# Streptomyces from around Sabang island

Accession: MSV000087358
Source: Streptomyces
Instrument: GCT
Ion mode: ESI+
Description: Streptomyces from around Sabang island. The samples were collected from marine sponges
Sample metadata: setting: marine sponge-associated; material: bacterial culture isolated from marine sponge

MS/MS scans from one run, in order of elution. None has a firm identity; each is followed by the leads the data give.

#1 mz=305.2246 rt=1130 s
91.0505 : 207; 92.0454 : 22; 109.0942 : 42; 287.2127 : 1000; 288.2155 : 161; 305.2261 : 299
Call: Precursor loses H2O to 287.2127. Formula candidates: C18H29N2O2+ (41% of fragment height); C16H34O3P+ (27% of fragment height). Top candidate: [M+H]+ of C18H28N2O2. Assuming C18H29N2O2+: fragment formulas: 287.2127 C18H27N2O+, 91.0505 C2H7N2O2+.

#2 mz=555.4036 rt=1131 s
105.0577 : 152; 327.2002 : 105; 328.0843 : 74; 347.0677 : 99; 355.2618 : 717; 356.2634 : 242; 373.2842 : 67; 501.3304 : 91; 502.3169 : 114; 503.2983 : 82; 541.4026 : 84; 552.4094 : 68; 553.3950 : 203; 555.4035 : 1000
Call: Ion formula probably C33H56NaO5+. Another ion of the same compound would help confirm this.

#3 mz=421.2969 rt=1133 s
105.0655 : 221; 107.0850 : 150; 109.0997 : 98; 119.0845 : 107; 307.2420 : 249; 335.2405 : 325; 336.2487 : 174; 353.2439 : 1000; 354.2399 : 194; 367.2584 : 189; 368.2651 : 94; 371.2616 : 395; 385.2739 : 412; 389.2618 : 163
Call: Ion formula C25H41O5+; adduct and structure open. Much of the strong signal is not assigned to this ion.

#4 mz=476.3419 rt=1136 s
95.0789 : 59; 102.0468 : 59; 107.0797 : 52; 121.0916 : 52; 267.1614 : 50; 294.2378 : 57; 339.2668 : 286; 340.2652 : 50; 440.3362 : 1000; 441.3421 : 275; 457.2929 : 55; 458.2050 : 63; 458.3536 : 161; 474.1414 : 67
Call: Formula candidates: C25H50NO5S+ (51% of fragment height).

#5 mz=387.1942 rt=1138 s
133.0937 : 30; 266.1128 : 29; 275.0641 : 55; 293.2718 : 30; 308.9676 : 94; 312.1197 : 111; 326.2297 : 29; 331.1280 : 1000 "C17H19N2O5+"; 332.1309 : 191; 333.1152 : 37; 342.1708 : 30; 369.2506 : 29; 385.2906 : 67; 387.1967 : 214 "C21H27N2O5+ (precursor)"
Call: Tentatively C#CCCCCC(=O)NC(=O)CC(NC(=O)CCc1ccc(C)cc1)C(=O)O or a related isomer (C21H26N2O5, [M+H]+). Estimated probability 0.58.
Candidates for C21H26N2O5 [M+H]+, with the chance of each: C#CCCCCC(=O)NC(=O)CC(NC(=O)CCc1ccc(C)cc1)C(=O)O 31%; other 69%

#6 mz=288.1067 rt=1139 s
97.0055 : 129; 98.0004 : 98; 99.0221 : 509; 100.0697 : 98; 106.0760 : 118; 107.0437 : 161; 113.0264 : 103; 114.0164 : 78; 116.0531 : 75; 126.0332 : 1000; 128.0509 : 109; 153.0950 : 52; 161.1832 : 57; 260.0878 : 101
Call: Small ions: 128.0509 C9H6N+. Formula candidates: C10H19NNaO7+ (68% of fragment height).

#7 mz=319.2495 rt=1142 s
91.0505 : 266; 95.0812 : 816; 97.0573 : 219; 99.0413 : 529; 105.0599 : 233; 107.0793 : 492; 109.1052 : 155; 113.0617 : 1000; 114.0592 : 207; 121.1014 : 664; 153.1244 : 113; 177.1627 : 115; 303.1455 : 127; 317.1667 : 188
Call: Ion formula probably C17H35O5+. Much of the strong signal is not assigned to this ion.

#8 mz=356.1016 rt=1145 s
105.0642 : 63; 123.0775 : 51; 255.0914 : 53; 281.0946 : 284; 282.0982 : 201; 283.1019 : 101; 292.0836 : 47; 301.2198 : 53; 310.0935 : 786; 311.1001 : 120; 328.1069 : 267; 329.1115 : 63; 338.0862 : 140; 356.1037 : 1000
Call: Precursor loses CO to 328.1069, CH2O2 to 310.0935.

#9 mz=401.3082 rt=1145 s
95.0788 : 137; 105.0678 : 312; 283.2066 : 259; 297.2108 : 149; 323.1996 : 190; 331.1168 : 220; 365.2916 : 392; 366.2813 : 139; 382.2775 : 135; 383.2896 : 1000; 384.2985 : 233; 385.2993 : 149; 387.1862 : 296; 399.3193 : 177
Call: Ion formula probably C26H41O3+. Much of the strong signal is not assigned to this ion.

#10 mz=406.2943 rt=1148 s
105.0671 : 35; 119.0839 : 35; 325.2518 : 224 "C23H33O+"; 326.2518 : 80; 331.1338 : 34; 335.2307 : 53; 353.2476 : 130 "C24H33O2+"; 354.2450 : 54 "C23H32NO2+"; 371.2581 : 1000 "C24H35O3+"; 372.2584 : 242; 373.2548 : 29; 389.2704 : 164 "C24H37O4+"; 390.2654 : 43 "C23H36NO4+"; 404.3292 : 32
Call: [M+NH4]+ of C24H36O4; best candidate, uncertain: 3,12-Diketocholanic acid, CC(CCC(=O)O)C1CCC2C3CCC4CC(=O)CCC4(C)C3CC(=O)C12C. Estimated probability 0.60.
Candidates for C24H36O4 [M+NH4]+, with the chance of each: 3,12-Diketocholanic acid, CC(CCC(=O)O)C1CCC2C3CCC4CC(=O)CCC4(C)C3CC(=O)C12C 60%; 3,7-Diketocholanic acid, CC(CCC(=O)O)C1CCC2C3C(=O)CC4CC(=O)CCC4(C)C3CCC12C 8%; 3,6-Diketocholanic acid, CC(CCC(=O)O)C1CCC2C3CC(=O)C4CC(=O)CCC4(C)C3CCC12C 3%; 7,12-Dioxo-5beta-cholan-24-oic acid, CC(CCC(=O)O)C1CCC2C3C(=O)CC4CCCCC4(C)C3CC(=O)C12C 3%; other 26%

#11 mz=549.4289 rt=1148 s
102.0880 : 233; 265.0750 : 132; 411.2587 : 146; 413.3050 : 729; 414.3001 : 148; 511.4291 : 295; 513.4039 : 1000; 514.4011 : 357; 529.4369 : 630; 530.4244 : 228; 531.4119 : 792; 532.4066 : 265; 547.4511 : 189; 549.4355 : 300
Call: Ion formula probably C32H57N2O5+.

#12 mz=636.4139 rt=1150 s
95.0730 : 92; 121.0960 : 197; 309.1799 : 97; 339.2459 : 116; 371.2976 : 122 "C25H39O2+"; 379.3360 : 280 "C28H43+"; 397.3476 : 520 "C28H45O+"; 398.3447 : 155 "C27H44NO+"; 425.3428 : 1000 "C29H45O2+"; 426.3390 : 416 "C28H44NO2+"; 443.3595 : 113; 499.3654 : 167 "C28H51O7+"; 581.3877 : 104; 633.4352 : 115
Call: Ion formula probably C35H58NO9+. Estimated probability 0.69.

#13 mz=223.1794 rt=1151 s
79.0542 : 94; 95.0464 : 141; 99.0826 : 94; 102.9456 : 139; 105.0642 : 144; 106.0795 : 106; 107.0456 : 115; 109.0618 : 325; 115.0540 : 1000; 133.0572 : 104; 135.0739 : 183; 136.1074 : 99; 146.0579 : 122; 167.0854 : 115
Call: Small ions: 79.0542 C6H7+.

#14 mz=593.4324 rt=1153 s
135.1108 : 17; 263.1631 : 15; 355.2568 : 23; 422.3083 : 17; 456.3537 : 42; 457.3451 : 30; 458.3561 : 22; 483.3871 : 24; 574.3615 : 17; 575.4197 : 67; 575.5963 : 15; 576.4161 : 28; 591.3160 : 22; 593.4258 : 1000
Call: Precursor loses H2O to 575.4197.

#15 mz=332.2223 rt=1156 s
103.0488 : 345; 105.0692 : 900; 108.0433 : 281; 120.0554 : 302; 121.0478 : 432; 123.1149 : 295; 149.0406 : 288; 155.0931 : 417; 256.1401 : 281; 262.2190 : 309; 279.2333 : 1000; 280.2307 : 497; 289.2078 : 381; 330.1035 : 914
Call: Small ions: 120.0554 C6H6N3+.

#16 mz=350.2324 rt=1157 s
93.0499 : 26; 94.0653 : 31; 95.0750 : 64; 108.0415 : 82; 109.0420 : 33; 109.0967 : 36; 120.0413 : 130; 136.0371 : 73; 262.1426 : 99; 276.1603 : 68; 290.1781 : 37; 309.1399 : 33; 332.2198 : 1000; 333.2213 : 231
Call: Precursor loses H2O to 332.2198. Formula candidates: C18H33NNaO4+ (46% of fragment height).

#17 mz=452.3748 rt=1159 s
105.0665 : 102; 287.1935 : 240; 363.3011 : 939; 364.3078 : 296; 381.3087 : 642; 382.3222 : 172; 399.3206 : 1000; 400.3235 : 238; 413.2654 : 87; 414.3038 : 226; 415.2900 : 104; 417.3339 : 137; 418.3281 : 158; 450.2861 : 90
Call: Ion formula probably C27H50NO4+. Much of the strong signal is not assigned to this ion.

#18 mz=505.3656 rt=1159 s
109.1049 : 83; 297.0883 : 80; 309.2084 : 80 "C18H29O4+"; 310.1115 : 87; 313.2361 : 123 "C18H33O4+"; 319.2296 : 109 "C20H31O3+"; 355.2664 : 77 "C24H35O2+"; 357.2593 : 76 "C27H33+"; 451.3141 : 179; 469.3369 : 213; 470.3431 : 216; 487.3514 : 1000 "C29H47N2O4+"; 488.3439 : 266; 503.2426 : 88
Call: Ion formula probably C29H49N2O5+. Estimated probability 0.68.

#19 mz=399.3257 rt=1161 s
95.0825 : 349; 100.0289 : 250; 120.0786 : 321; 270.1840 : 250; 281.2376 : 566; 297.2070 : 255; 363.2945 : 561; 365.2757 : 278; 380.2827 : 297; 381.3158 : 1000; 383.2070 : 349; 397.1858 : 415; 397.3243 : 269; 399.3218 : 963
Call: Precursor loses H2O to 381.3158.

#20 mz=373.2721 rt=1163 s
93.0606 : 40; 95.0818 : 109; 105.0665 : 54 "C3H9N2O2+"; 119.0888 : 34; 147.0543 : 50; 261.1709 : 92 "C13H25O5+"; 327.2698 : 37; 337.2454 : 223; 338.2475 : 48; 342.1153 : 35; 355.2607 : 1000 "C19H35N2O4+"; 356.2656 : 212; 357.2578 : 41; 371.1901 : 53
Call: [M+H]+ of C19H36N2O5, probably Lipoxamycin, CC(C)CCCC(=O)CCCCCCC(=O)CCN(O)C(=O)C(N)CO. Estimated probability 0.71.
Candidates for C19H36N2O5 [M+H]+, with the chance of each: Lipoxamycin, CC(C)CCCC(=O)CCCCCCC(=O)CCN(O)C(=O)C(N)CO 71%; other 29%

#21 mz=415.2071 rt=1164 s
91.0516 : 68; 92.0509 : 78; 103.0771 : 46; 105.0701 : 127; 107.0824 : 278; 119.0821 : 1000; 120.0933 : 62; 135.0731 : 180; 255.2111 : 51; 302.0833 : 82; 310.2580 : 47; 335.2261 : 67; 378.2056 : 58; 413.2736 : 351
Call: Small ions: 105.0701 C8H9+, 92.0509 C6H6N+.

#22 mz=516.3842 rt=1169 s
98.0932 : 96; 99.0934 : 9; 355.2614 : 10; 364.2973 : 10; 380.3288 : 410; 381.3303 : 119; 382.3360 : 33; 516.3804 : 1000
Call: Formula candidates: C28H55NO5P+ (74% of fragment height).

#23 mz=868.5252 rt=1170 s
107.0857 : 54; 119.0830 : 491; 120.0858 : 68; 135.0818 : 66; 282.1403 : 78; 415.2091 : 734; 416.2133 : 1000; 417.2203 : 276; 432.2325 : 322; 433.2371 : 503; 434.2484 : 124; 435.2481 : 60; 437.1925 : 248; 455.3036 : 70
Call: Small ions: 135.0818 C9H11O+, 107.0857 C8H11+.

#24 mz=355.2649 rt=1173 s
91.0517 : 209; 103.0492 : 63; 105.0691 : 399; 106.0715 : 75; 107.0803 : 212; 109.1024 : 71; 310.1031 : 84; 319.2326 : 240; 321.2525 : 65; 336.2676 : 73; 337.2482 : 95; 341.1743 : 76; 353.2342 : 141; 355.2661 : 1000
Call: Ion formula probably C24H35O2+.

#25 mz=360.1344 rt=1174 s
105.0609 : 21; 167.0602 : 34; 185.0700 : 26; 298.1302 : 41; 314.1277 : 1000 "C20H16N3O+"; 315.1253 : 221; 343.2271 : 20; 358.1999 : 28; 360.1323 : 811 "C21H18N3O3+ (precursor)"
Call: [M+H]+ of C21H17N3O3; best candidate, uncertain: O=C(NC(Cc1ccccc1)C(=O)O)c1nccc2c1[nH]c1ccccc12. Estimated probability 0.58.
Candidates for C21H17N3O3 [M+H]+, with the chance of each: O=C(NC(Cc1ccccc1)C(=O)O)c1nccc2c1[nH]c1ccccc12 58%; O=C(NC(Cc1ccccc1)C(=O)O)c1cc2c(cn1)[nH]c1ccccc12 4%; other 38%

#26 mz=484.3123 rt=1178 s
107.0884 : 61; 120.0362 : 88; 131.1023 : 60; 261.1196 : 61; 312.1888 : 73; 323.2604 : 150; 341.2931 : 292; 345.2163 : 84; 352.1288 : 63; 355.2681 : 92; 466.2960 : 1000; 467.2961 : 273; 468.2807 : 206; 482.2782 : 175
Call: Ion formula probably C26H46NO5S+.

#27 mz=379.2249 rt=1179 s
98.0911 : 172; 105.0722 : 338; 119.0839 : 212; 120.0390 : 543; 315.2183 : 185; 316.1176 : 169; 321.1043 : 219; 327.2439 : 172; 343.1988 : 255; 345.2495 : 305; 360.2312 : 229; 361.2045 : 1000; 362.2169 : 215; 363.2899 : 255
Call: Unknown.

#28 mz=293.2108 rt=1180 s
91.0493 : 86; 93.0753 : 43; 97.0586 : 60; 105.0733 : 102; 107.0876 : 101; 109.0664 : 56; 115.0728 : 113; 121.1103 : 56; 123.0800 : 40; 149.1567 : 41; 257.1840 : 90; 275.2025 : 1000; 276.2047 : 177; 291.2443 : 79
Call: Ion formula C16H30NaO3+; adduct and structure open. Another ion of the same compound would help confirm this.

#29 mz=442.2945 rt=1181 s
105.0655 : 48; 131.0862 : 44 "C10H11+"; 289.1935 : 36; 297.2222 : 65 "C21H29O+"; 299.2518 : 251; 300.2599 : 91; 315.2329 : 1000 "C21H31O2+"; 316.2314 : 247; 317.2392 : 127; 325.2155 : 37; 343.2276 : 195 "C22H31O3+"; 344.2366 : 59 "C25H30N+"; 387.3206 : 42; 396.2897 : 52 "C26H38NO2+"
Call: Ion formula probably C27H40NO4+. This scan alone may not settle the call. Estimated probability 0.76.
